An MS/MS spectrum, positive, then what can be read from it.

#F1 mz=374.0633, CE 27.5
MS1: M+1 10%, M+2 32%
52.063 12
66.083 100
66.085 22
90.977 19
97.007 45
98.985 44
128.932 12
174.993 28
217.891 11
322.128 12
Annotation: Likely inorganic or metal-containing ion. A better scan would help confirm this. Confidence 0.78. It comes off at 6.4 min.

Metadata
Sample origin: Homo sapiens
Mass spectrometer: Thermo Q Exactive Orbitrap
Time: day 19
Method: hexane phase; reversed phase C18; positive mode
Extract: hexane phase
Material: Adipocyte spheroids
Treatment: adipogenic differentiation cocktail
Strain: TERT-hWA
Study: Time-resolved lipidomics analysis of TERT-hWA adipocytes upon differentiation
